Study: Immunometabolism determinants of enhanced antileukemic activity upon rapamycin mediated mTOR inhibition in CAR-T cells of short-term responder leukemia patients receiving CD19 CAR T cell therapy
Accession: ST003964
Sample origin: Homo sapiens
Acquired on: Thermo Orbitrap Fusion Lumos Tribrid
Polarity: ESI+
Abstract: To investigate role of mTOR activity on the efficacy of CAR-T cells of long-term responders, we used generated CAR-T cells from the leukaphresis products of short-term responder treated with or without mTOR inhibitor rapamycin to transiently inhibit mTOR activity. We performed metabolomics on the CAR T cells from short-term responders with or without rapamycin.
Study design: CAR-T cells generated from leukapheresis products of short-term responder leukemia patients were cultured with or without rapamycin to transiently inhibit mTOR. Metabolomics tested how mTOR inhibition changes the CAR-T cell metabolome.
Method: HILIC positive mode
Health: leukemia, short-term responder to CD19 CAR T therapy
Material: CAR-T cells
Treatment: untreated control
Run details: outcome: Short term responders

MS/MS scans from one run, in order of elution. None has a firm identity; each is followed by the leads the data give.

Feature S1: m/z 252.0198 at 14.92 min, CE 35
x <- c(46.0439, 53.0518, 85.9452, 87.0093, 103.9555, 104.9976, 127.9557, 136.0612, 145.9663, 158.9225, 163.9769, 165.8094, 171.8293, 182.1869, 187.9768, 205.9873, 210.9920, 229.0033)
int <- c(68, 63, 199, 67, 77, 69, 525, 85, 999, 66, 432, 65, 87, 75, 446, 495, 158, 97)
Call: Reads as inorganic or metal-containing ion. Confidence 0.80.

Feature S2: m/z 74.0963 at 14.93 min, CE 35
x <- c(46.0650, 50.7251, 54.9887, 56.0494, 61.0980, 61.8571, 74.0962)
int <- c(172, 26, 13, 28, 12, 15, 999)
annotation <- c("C2H8N+", NA, NA, NA, NA, NA, "precursor")
Call: The ion is C4H12N+. Likely class: Organonitrogen compounds. Possibly formed in the source. Confidence 0.94.

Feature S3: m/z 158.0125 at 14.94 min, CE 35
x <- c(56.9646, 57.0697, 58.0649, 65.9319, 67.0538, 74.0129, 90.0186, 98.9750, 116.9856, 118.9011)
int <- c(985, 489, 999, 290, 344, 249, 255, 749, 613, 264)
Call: Reads as inorganic or metal-containing ion. Confidence 0.80.

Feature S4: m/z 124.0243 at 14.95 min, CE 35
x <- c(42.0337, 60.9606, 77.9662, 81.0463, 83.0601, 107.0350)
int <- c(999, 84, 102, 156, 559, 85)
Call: Formula: undetermined. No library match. The spectrum may be mixed.

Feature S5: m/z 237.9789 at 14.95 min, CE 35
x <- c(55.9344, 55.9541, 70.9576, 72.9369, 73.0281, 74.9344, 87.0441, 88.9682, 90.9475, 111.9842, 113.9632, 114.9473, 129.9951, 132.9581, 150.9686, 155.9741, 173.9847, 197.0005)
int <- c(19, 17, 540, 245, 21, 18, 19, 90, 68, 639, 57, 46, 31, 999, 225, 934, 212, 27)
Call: Reads as inorganic or metal-containing ion. Confidence 0.80.

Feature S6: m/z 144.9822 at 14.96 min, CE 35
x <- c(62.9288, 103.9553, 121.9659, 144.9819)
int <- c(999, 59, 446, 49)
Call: Reads as inorganic or metal-containing ion. Confidence 0.80.

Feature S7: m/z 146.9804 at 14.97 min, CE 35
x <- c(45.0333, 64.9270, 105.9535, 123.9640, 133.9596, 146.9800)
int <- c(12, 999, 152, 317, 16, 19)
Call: Reads as inorganic or metal-containing ion. Confidence 0.80.

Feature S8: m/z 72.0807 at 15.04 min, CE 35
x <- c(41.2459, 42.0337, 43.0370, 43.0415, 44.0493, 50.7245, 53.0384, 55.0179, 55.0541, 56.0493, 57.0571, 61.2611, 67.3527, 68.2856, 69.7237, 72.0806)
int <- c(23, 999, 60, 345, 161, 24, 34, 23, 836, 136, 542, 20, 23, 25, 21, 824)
annotation <- c(NA, "C2H4N+", NA, NA, "C2H6N+", NA, NA, NA, "C4H7+", "C3H6N+", NA, NA, NA, NA, NA, "precursor")
Call: Ion C4H10N+, likely [M+H]+ of C4H9N; structure open. Confidence 0.95.

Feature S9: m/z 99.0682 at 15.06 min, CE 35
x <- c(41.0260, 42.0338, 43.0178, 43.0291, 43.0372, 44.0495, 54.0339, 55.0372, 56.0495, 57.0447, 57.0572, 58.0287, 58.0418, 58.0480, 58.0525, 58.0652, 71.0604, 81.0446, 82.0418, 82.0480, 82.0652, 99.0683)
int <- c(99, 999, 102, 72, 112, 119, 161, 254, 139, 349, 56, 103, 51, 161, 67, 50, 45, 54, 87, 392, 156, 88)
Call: By mass alone: 82.0652 C5H8N+, 58.0652 C3H8N+, 58.0287 C2H4NO+, 57.0447 C2H5N2+, 56.0495 C3H6N+, 54.0339 C3H4N+, 44.0495 C2H6N+, 43.0178 C2H3O+, 42.0338 C2H4N+. Formula: undetermined. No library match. The spectrum may be mixed.

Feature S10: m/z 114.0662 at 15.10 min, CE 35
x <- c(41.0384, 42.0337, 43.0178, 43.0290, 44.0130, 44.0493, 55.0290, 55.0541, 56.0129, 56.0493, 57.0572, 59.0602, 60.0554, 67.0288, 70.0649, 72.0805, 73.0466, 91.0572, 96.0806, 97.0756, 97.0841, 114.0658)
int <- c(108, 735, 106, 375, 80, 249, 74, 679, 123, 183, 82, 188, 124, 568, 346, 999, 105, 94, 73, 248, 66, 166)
annotation <- c("C3H5+", "C2H4N+", "C2H3O+", NA, "CH2NO+", "C2H6N+", "C2H3N2+", NA, "C2H2NO+", "C3H6N+", NA, "C2H7N2+", NA, "C3H3N2+", NA, NA, NA, NA, NA, NA, NA, "precursor")
Call: Ion C4H8N3O+, likely [M+H]+ of C4H7N3O; structure open. Confidence 0.78. The spectrum may be mixed.

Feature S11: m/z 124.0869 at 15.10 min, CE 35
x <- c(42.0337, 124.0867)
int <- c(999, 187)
annotation <- c("C2H4N+", "precursor")
Call: [M+CH3CN+H]+ of C4H6N2; best candidate, uncertain: 2-Methylimidazole, Cc1ncc[nH]1. Another ion of the same compound would help confirm this. Confidence 0.53.

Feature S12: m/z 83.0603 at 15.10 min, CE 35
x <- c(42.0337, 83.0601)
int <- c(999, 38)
annotation <- c("C2H4N+", "precursor")
Call: The ion is C4H7N2+. A better scan would help confirm this. Confidence 0.98.

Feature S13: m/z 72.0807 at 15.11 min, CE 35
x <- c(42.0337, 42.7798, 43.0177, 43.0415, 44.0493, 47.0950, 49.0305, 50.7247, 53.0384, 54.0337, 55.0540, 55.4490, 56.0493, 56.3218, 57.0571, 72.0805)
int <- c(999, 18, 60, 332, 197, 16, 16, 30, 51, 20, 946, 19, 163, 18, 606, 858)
annotation <- c("C2H4N+", NA, NA, NA, "C2H6N+", NA, NA, NA, NA, NA, "C4H7+", NA, "C3H6N+", NA, NA, "precursor")
Call: Ion C4H10N+, likely [M+H]+ of C4H9N; structure open. Confidence 0.95.

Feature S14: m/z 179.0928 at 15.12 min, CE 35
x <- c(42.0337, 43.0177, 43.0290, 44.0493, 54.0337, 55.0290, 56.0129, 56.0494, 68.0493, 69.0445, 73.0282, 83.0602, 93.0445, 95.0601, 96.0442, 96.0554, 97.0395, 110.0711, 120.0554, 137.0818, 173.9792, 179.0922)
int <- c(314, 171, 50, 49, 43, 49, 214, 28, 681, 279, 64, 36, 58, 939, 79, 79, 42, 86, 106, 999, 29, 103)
annotation <- c("C2H4N+", "C2H3O+", NA, "C2H6N+", "C3H4N+", "C2H3N2+", "C2H2NO+", NA, "C4H6N+", "C3H5N2+", NA, NA, "C5H5N2+", "C5H7N2+", "C5H6NO+", "C4H6N3+", "C4H5N2O+", "C5H8N3+", "C6H6N3+", "C6H9N4+", NA, "precursor")
Call: Ion C8H11N4O+, likely [M+H]+ of C8H10N4O; structure open. Confidence 0.85.

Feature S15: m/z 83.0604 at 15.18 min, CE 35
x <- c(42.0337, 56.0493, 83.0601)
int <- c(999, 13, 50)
annotation <- c("C2H4N+", NA, "precursor")
Call: The ion is C4H7N2+. Confidence 0.99.
